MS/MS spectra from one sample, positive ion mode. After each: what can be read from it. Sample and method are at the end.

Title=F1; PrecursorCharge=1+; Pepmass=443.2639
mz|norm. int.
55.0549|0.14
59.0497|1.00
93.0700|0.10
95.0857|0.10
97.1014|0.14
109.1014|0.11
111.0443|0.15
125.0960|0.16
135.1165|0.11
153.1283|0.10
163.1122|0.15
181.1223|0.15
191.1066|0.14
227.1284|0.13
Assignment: Ion formula probably C23H39O8+. The call may need more than this one scan. Elutes at 3.9 min.

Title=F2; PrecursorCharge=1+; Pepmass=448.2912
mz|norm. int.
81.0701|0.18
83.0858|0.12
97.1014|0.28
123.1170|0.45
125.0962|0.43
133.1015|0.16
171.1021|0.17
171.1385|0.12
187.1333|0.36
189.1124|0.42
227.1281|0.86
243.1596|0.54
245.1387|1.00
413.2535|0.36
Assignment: Ion formula probably C22H42NO8+. Elutes at 4.3 min.

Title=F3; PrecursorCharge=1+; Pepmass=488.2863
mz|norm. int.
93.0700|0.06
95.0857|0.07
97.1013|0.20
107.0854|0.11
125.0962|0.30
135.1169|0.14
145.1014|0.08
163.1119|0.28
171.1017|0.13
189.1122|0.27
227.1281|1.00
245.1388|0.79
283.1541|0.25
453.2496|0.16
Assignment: Ion formula probably C24H42NO9+. Another ion of the same compound would help confirm this. Elutes at 4.3 min.

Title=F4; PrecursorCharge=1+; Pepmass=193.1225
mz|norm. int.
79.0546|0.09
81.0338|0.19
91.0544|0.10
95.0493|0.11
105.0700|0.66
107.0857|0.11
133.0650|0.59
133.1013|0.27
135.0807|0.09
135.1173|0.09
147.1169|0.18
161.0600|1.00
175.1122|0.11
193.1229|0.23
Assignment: The ion is C12H17O2+. Elutes at 4.0 min.

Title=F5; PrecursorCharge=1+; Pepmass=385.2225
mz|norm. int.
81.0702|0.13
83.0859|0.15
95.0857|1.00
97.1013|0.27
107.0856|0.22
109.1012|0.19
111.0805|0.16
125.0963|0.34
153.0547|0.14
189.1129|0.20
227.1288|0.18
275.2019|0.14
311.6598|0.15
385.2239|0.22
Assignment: Ion C20H33O7+, likely [M+H]+ of C20H32O7; structure open. Elutes at 3.9 min.

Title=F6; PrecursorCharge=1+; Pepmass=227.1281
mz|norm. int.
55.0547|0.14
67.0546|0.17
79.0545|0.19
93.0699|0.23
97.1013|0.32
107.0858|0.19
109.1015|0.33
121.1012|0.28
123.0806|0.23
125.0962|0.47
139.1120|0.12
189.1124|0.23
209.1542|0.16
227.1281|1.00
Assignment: Ion C12H19O4+, likely [M+H]+ of C12H18O4; structure open. Elutes at 4.0 min.

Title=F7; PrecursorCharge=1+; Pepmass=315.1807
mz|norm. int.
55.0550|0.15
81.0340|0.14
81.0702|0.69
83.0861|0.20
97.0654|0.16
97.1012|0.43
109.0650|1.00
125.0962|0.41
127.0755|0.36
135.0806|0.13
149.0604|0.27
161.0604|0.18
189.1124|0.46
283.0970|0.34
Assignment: Ion C16H27O6+, likely [M+H]+ of C16H26O6; structure open. Elutes at 4.0 min.

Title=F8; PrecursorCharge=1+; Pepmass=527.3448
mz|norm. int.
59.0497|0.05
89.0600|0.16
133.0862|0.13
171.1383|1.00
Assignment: Ion formula probably C25H51O11+. Another ion of the same compound would help confirm this. Elutes at 4.2 min.

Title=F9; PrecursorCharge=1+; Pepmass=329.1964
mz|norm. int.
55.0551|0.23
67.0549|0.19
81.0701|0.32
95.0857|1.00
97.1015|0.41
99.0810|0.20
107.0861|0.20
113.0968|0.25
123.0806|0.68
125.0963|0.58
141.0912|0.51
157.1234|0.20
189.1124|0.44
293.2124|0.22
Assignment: Ion C17H29O6+, likely [M+H]+ of C17H28O6; structure open. Elutes at 4.1 min.

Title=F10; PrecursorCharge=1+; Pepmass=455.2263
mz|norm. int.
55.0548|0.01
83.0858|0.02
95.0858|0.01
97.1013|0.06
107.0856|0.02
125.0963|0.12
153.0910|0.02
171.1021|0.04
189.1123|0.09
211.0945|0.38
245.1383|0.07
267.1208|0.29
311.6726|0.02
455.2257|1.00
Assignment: Ion formula probably C21H36NaO9+. Elutes at 4.0 min.

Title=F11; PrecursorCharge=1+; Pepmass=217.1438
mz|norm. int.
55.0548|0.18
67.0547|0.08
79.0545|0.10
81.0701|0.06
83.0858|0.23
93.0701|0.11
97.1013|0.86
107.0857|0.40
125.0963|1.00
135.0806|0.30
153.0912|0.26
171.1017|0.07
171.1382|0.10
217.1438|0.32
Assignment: Tentatively azelaic acid monoethyl ester, CCOC(=O)CCCCCCCC(=O)O or a related isomer (C11H20O4, [M+H]+). Elutes at 4.0 min.
Ranked candidates for C11H20O4 [M+H]+: 0.47 azelaic acid monoethyl ester, CCOC(=O)CCCCCCCC(=O)O | 0.03 Undecanedioic acid, O=C(O)CCCCCCCCCC(=O)O | 0.50 not listed

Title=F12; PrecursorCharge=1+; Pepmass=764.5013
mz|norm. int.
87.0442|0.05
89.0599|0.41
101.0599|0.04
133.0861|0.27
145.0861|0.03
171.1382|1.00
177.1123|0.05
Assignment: Ion C35H74NO16+, likely [M+NH4]+ of C35H70O16; structure open. Elutes at 4.3 min.

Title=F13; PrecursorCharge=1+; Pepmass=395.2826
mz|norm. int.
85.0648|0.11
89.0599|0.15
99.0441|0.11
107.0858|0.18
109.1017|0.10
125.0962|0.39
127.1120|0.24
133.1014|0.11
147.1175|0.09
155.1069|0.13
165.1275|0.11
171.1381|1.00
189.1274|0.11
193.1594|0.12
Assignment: Ranked ion formulas (unconfirmed): C20H43O5S+, score 0.14; C22H40N2O2P+, score 0.10. By mass alone: 171.1381 C10H19O2+, 127.1120 C8H15O+, 125.0962 C8H13O+, 107.0858 C8H11+, 89.0599 C4H9O2+. Elutes at 4.1 min.

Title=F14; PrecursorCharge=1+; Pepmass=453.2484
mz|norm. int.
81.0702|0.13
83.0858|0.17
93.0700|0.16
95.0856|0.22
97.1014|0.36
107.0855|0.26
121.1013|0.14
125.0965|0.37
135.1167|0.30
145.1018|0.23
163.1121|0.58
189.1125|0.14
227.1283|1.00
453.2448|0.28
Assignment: Ion formula probably C24H37O8+. Another ion of the same compound would help confirm this. Elutes at 4.3 min.

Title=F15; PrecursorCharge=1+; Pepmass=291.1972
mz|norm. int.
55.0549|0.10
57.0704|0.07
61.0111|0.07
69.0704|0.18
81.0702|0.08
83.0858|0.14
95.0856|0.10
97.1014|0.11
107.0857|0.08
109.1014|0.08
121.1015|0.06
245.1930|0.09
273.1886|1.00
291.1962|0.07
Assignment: Ion formula probably C18H27O3+. Elutes at 4.4 min.

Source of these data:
Sample origin: Homo sapiens
Mass spectrometer: Q Exactive
Sample metadata: material: skin swab
Data set: Pharm vs Control Skin study
Keywords: Skin, Metabolomics, Drugs
